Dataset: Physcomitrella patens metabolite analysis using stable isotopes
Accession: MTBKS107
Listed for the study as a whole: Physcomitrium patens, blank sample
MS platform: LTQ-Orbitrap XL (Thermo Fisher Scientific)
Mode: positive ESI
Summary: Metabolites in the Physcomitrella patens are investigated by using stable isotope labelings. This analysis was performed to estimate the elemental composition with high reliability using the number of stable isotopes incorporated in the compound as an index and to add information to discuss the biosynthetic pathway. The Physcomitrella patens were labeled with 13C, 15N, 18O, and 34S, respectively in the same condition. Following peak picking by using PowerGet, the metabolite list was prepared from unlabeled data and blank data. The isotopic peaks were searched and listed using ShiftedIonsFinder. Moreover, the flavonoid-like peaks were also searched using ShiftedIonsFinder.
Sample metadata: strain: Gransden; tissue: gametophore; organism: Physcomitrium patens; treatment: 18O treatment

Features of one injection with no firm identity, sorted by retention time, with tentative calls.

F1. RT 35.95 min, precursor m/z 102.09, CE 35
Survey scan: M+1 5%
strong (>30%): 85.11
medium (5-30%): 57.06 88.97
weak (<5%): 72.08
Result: Tentative composition C5H12NO+. This scan alone may not settle the call.

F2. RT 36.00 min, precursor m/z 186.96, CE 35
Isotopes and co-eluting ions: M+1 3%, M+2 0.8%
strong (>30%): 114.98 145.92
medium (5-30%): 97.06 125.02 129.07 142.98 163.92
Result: Reads as inorganic or metal-containing ion. This scan alone may not settle the call.

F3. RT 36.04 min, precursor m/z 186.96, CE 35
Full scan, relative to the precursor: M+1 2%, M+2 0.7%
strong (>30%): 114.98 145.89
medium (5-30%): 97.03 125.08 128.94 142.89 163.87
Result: Reads as inorganic or metal-containing ion.

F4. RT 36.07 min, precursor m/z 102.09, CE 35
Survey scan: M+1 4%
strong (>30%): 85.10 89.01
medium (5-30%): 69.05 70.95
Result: Tentative composition C5H12NO+. This scan alone may not settle the call.

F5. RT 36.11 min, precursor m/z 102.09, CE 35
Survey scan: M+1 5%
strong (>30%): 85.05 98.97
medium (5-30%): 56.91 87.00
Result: Tentative composition C5H12NO+. This scan alone may not settle the call.

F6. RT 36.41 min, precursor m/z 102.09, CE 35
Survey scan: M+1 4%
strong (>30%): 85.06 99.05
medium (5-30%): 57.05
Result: Tentative composition C5H12NO+.

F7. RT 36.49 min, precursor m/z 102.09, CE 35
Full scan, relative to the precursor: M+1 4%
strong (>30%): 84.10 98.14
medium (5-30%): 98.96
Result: Tentative composition C5H12NO+.

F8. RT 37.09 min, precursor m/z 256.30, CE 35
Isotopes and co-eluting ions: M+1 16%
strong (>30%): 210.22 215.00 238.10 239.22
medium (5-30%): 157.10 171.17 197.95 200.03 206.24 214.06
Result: Tentative composition C17H38N+. This scan alone may not settle the call.

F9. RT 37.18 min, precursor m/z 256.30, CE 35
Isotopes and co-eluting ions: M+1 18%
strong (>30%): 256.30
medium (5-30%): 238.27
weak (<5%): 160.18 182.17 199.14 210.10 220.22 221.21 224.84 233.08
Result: Tentative composition C17H38N+.

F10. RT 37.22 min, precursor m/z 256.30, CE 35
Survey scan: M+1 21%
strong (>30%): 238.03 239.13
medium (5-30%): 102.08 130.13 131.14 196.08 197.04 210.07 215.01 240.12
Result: Tentative composition C17H38N+. This scan alone may not settle the call.

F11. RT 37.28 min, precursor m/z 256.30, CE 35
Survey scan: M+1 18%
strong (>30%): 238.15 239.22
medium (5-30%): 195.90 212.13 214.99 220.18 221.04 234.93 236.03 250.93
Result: Tentative composition C17H38N+. This scan alone may not settle the call.

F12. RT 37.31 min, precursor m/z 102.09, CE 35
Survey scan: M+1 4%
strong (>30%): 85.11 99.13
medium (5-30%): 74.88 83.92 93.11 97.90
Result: Tentative composition C5H12NO+.

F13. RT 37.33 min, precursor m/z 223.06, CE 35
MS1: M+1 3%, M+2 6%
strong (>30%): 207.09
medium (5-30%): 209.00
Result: Reads as siloxane background ion. This scan alone may not settle the call.

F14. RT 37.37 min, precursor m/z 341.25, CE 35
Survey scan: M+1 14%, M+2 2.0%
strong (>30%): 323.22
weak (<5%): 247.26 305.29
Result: Tentative composition C20H37O2S+. This scan alone may not settle the call.

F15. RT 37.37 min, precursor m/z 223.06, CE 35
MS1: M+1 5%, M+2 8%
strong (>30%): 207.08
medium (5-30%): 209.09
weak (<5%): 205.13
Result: Reads as siloxane background ion. This scan alone may not settle the call.

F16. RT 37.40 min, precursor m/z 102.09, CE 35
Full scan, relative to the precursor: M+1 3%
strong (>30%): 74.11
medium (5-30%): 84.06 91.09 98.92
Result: Tentative composition C5H12NO+. This scan alone may not settle the call.

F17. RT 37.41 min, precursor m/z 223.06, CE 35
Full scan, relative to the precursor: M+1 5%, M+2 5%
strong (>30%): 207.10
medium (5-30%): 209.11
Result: Reads as siloxane background ion. This scan alone may not settle the call.

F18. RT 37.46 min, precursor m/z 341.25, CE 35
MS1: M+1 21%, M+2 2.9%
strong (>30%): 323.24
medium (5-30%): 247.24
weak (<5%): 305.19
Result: Tentative composition C20H37O2S+. This scan alone may not settle the call.
Ranked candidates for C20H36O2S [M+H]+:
2-[(9Z,12Z)-octadeca-9,12-dienyl]sulfanylacetic acid, CCCCCC=CCC=CCCCCCCCCSCC(=O)O (0.11)
other (0.89)

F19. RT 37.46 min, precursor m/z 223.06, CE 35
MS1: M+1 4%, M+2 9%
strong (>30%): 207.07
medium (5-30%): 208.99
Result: Reads as siloxane background ion. This scan alone may not settle the call.

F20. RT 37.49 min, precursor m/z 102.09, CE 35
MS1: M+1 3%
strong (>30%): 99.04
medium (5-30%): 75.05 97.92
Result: Tentative composition C5H12NO+. This scan alone may not settle the call.

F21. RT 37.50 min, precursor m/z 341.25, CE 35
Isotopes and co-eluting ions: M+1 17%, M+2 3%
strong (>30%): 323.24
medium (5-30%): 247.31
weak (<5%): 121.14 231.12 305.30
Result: Tentative composition C20H37O2S+. This scan alone may not settle the call.

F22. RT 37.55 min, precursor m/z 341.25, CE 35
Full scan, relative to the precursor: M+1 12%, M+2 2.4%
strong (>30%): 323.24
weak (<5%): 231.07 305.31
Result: Tentative composition C20H37O2S+. This scan alone may not settle the call.

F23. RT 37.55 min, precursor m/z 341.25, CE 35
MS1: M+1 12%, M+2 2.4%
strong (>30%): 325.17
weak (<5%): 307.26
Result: Tentative composition C20H37O2S+. This scan alone may not settle the call.

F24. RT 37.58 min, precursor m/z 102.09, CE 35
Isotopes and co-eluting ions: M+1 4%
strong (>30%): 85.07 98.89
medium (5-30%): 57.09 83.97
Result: Tentative composition C5H12NO+.

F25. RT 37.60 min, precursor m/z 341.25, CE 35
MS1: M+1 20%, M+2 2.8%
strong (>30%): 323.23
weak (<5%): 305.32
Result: Tentative composition C20H37O2S+. This scan alone may not settle the call.

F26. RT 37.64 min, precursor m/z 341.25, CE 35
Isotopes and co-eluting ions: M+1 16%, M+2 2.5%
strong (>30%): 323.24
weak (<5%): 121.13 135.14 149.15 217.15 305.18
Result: Tentative composition C20H37O2S+. This scan alone may not settle the call.
Ranked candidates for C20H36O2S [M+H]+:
2-[(9Z,12Z)-octadeca-9,12-dienyl]sulfanylacetic acid, CCCCCC=CCC=CCCCCCCCCSCC(=O)O (0.11)
other (0.89)

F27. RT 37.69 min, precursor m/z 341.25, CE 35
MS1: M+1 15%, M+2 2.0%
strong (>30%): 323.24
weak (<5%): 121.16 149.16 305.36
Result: Tentative composition C20H37O2S+. This scan alone may not settle the call.

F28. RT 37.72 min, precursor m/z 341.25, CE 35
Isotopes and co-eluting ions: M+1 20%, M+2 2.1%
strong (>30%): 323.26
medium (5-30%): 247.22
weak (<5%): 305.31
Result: Tentative composition C20H37O2S+. This scan alone may not settle the call.

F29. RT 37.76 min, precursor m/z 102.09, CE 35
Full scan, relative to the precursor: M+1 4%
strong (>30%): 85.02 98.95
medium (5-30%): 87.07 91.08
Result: Tentative composition C5H12NO+. This scan alone may not settle the call.

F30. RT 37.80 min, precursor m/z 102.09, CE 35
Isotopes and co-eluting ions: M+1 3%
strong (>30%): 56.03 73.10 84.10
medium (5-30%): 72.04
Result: Tentative composition C5H12NO+. This scan alone may not settle the call.

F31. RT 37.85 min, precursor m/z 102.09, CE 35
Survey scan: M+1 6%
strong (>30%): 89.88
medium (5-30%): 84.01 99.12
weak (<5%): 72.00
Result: Tentative composition C5H12NO+. This scan alone may not settle the call.

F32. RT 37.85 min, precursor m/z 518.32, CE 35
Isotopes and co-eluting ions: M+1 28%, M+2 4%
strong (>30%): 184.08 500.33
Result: Ion formula C26H49NO7P+; adduct and structure open. This scan alone may not settle the call.

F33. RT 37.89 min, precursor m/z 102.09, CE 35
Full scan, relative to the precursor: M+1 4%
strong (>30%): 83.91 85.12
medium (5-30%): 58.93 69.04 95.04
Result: Tentative composition C5H12NO+. This scan alone may not settle the call.

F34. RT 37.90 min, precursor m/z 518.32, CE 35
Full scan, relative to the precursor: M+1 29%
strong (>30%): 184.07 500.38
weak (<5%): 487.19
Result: Ion formula C26H49NO7P+; adduct and structure open. This scan alone may not settle the call.
